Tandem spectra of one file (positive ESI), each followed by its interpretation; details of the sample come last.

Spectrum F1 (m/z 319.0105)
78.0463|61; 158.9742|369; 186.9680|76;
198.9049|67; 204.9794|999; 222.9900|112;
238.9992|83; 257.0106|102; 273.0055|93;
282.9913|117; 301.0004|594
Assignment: Likely iron adduct ion: FeC10H15O8+. Observed at 2.7 min.

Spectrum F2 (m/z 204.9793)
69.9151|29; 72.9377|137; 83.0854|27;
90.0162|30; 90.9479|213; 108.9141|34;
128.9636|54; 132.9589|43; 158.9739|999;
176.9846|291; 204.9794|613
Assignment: Reads as inorganic or metal-containing ion. Observed at 2.7 min.

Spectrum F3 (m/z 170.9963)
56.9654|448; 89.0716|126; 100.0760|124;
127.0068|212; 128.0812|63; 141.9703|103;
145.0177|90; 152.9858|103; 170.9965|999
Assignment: Likely calcium adduct ion: CaC5H7O4+. Observed at 2.7 min.

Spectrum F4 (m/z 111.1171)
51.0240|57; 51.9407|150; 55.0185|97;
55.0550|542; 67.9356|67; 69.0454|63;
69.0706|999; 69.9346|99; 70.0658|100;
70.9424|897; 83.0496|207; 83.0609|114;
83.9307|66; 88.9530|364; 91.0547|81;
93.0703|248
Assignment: Mass differences fit C3H6 to 69.0706, C4H8 to 55.0550. Small ions: 69.0706 C5H9+. Formula: undetermined. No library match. Observed at 2.7 min.

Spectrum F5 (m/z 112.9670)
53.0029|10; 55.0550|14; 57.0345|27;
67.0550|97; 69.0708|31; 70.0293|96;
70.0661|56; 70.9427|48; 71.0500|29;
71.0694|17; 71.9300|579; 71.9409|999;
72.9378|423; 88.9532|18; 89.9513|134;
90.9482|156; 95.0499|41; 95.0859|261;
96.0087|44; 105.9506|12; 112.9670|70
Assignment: Reads as inorganic or metal-containing ion. Observed at 2.7 min.

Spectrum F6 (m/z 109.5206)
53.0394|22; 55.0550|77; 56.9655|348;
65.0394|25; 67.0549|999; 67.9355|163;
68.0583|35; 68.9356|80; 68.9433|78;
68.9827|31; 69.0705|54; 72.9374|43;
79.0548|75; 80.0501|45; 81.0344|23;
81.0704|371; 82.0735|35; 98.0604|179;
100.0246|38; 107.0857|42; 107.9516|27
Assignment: Formula: undetermined. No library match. Observed at 2.6 min.

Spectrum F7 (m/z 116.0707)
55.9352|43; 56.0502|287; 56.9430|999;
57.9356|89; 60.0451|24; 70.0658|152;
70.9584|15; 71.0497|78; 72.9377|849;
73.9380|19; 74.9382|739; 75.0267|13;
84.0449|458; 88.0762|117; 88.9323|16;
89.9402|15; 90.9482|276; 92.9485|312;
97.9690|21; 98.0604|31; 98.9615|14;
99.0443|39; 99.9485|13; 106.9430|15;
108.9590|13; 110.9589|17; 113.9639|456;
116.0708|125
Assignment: Ion formula probably C5H10NO2+. Some main peaks are unassigned, so the spectrum may be mixed. Observed at 2.6 min.

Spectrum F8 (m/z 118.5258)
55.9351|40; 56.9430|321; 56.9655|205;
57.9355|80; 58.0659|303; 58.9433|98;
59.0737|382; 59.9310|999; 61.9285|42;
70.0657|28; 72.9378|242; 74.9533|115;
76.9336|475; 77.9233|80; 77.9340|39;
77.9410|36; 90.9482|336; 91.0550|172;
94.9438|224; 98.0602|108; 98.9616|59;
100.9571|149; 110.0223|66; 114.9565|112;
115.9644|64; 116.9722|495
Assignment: Reads as inorganic or metal-containing ion. Observed at 2.6 min.

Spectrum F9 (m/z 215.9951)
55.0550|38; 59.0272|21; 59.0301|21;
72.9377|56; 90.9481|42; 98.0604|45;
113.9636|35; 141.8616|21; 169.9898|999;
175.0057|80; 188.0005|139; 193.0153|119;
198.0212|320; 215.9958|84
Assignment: Mass differences fit CO to 188.0005, CH2O2 to 169.9898. Formula: undetermined. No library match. Observed at 2.6 min.

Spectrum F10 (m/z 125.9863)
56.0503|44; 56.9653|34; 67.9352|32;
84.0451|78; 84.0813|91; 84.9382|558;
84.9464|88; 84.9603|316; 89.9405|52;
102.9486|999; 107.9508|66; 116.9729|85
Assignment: Reads as inorganic or metal-containing ion. Observed at 2.7 min.

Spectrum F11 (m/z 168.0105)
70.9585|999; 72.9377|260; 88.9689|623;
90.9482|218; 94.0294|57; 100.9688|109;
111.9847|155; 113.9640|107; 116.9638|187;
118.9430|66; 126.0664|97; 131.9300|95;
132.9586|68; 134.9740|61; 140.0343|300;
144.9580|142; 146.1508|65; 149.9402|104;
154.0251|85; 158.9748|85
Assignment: Reads as inorganic or metal-containing ion. Observed at 2.7 min.

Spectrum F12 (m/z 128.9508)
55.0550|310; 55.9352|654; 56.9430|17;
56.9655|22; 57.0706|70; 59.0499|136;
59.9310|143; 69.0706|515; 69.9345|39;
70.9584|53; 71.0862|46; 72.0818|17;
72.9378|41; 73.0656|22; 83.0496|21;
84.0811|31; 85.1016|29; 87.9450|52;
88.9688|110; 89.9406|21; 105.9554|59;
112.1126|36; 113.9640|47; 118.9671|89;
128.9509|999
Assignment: Formula: undetermined. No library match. Observed at 2.6 min.

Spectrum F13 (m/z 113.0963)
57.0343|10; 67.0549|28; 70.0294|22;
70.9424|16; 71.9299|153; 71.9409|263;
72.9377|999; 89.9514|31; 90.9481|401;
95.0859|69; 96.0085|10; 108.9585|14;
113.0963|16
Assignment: Ion formula probably C7H13O+. Some main peaks are unassigned, so the spectrum may be mixed. Observed at 2.7 min.

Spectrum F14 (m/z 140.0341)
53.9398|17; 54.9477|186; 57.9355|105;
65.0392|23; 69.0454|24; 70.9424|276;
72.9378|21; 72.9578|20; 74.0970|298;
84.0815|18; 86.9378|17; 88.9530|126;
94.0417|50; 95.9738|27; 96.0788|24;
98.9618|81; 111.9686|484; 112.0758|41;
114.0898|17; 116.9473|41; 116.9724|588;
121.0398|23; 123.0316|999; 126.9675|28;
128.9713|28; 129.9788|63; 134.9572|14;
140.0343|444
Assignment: Tentatively 4-Nitrophenol, O=[N+]([O-])c1ccc(O)cc1 (C6H5NO3, [M+H]+). Observed at 2.7 min.

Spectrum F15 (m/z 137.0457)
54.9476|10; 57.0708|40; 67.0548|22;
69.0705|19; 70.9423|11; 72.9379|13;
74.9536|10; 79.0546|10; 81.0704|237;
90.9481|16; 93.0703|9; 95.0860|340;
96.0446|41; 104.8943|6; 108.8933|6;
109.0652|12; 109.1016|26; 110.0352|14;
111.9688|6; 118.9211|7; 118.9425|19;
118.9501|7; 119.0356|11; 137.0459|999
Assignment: Likely formula C5H4N4O ([M+H]+, ion C5H5N4O+). Observed at 2.6 min.

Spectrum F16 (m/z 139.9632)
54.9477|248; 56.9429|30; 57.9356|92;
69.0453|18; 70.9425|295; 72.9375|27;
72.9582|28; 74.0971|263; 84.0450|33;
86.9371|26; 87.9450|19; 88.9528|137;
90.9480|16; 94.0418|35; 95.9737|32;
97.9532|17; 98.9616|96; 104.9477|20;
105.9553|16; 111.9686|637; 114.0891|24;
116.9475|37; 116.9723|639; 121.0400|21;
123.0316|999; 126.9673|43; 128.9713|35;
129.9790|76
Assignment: Reads as inorganic or metal-containing ion. Observed at 2.6 min.

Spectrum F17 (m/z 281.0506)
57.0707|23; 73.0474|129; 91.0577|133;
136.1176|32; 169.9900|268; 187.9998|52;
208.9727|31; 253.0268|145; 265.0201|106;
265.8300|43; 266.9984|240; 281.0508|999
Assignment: Reads as siloxane background ion. This scan alone may not settle the call. Observed at 2.6 min.

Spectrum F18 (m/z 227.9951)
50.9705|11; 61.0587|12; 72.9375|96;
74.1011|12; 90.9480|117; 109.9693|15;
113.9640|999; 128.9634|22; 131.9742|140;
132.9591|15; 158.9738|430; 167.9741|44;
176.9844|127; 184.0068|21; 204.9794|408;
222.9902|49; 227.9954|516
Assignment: Reads as inorganic or metal-containing ion. Observed at 2.7 min.

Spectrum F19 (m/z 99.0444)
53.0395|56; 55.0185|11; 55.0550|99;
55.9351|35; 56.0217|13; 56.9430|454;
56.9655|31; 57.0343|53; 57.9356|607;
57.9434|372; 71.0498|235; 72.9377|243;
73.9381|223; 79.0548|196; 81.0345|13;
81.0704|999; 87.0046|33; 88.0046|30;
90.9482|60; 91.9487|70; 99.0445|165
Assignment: Likely formula C5H6O2 ([M+H]+, ion C5H7O2+). Some main peaks are unassigned, so the spectrum may be mixed. Observed at 2.7 min.

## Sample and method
Source: Caenorhabditis elegans
MS platform: Q Exactive HF
Genotype: wild type (N2)
Method: MS2 acquisition: top5
Material: worm body (endo-metabolome)
Study: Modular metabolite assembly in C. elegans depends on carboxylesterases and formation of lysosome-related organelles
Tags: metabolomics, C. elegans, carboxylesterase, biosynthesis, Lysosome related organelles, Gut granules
